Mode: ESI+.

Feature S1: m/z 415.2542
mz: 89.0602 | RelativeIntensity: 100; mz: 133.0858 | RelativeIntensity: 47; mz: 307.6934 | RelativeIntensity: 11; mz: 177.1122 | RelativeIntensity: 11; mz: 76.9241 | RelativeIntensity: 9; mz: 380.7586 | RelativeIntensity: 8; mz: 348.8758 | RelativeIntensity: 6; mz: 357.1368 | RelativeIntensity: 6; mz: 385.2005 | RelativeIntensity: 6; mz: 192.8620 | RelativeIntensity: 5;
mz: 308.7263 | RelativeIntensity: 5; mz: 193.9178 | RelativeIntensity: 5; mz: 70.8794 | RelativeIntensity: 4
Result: [M+H]+ of C18H38O10; a weak lead is Nonaethylene glycol, OCCOCCOCCOCCOCCOCCOCCOCCOCCO or something close to it. Another ion of the same compound would help confirm this. (p = 0.52). Observed at 148 s.
Peaks: 177.1122 C8H17O4+; 133.0858 C6H13O3+; 89.0602 C4H9O2+

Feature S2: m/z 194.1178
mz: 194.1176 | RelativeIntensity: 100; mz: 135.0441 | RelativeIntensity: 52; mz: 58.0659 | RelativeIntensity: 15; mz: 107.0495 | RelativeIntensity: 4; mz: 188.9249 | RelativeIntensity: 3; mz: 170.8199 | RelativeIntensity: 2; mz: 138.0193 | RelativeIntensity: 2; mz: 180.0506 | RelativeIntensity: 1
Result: Tentatively (4-carboxyphenyl)methyl-trimethylazanium, C[N+](C)(C)Cc1ccc(C(=O)O)cc1 (C11H16NO2, [M]+). (p = 0.58). Observed at 158 s.
Chance of each structure for C11H16NO2 [M]+: (4-carboxyphenyl)methyl-trimethylazanium, C[N+](C)(C)Cc1ccc(C(=O)O)cc1 (58%); (3-carboxyphenyl)methyl-trimethylazanium, C[N+](C)(C)Cc1cccc(C(=O)O)c1 (6%); not listed (36%)
Peaks: 194.1176 C11H16NO2+ (precursor); 135.0441 C8H7O2+ loss of C3H9N; 107.0495 C7H7O+ loss of C4H9NO; 58.0659 C3H8N+

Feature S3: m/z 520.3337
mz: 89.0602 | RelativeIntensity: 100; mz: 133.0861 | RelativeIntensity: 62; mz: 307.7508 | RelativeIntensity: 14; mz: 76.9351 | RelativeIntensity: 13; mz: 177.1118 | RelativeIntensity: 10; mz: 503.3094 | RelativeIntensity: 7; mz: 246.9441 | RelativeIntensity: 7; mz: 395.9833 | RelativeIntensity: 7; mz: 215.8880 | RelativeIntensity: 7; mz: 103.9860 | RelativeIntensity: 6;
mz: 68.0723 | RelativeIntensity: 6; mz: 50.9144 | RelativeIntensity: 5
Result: Likely undecaethylene glycol, OCCOCCOCCOCCOCCOCCOCCOCCOCCOCCOCCO (C22H46O12, [M+NH4]+). A better scan would help confirm this. (p = 0.74). Observed at 158 s.
Chance of each structure for C22H46O12 [M+NH4]+: undecaethylene glycol, OCCOCCOCCOCCOCCOCCOCCOCCOCCOCCOCCO (74%); not listed (26%)
Peaks: 177.1118 C8H17O4+ (*CCOCCOCCOCCO); 133.0861 C6H13O3+ (*CCOCCOCCO); 89.0602 C4H9O2+ (*CCOCCO)

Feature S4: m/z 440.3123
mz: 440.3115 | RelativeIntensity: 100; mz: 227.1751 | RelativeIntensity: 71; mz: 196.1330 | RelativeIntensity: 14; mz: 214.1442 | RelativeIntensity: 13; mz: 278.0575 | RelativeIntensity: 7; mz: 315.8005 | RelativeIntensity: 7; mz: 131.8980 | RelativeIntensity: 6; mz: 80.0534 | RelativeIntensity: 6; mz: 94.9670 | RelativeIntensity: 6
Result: Ion formula probably C23H42N3O5+. Another ion of the same compound would help confirm this. (p = 0.72). Observed at 180 s.
Peaks: 440.3115 C23H42N3O5+ (precursor); 227.1751 C12H23N2O2+; 214.1442 C11H20NO3+; 196.1330 C11H18NO2+

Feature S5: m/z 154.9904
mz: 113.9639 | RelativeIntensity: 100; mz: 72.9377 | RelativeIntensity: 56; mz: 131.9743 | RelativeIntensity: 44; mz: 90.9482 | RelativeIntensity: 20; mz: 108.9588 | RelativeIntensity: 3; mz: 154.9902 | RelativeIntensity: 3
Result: Reads as inorganic or metal-containing ion. (p = 0.80). Observed at 186 s.

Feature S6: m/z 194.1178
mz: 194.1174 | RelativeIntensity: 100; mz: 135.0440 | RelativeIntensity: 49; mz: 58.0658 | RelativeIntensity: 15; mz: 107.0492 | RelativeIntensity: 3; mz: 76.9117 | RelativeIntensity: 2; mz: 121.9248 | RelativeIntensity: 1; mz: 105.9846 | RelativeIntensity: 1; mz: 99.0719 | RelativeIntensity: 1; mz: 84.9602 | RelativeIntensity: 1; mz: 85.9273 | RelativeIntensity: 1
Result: Tentatively (4-carboxyphenyl)methyl-trimethylazanium, C[N+](C)(C)Cc1ccc(C(=O)O)cc1 (C11H16NO2, [M]+). (p = 0.57). Observed at 188 s.
Chance of each structure for C11H16NO2 [M]+: (4-carboxyphenyl)methyl-trimethylazanium, C[N+](C)(C)Cc1ccc(C(=O)O)cc1 (57%); (3-carboxyphenyl)methyl-trimethylazanium, C[N+](C)(C)Cc1cccc(C(=O)O)c1 (6%); not listed (37%)
Peaks: 194.1174 C11H16NO2+ (precursor); 135.0440 C8H7O2+ loss of C3H9N; 107.0492 C7H7O+ loss of C4H9NO; 58.0658 C3H8N+

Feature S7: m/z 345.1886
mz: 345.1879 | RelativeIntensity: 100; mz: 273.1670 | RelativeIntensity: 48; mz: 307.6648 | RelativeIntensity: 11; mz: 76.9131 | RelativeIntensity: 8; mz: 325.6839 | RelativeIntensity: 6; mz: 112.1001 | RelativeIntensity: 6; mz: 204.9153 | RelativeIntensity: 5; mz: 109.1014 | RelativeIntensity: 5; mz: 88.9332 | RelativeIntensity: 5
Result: Small ions: 109.1014 C8H13+. Observed at 188 s.

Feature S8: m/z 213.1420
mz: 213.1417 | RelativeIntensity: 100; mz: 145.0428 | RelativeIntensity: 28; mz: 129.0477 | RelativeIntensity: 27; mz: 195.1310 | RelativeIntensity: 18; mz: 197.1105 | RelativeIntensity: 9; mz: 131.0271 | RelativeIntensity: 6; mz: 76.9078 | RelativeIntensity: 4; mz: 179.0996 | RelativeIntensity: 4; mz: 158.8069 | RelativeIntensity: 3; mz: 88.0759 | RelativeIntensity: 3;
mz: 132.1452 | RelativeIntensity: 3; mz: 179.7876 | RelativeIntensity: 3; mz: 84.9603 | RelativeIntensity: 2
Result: Precursor loses H2O to 195.1310. Observed at 191 s.

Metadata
Species: Homo sapiens
Acquired on: Q Exactive
Clinical group: rheumatoid arthritis
Extract: methanol-water (1:1)
Method: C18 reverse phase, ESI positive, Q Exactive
Time: visit T2
Material: blood plasma
Treatment: anti-inflammatory diet
Data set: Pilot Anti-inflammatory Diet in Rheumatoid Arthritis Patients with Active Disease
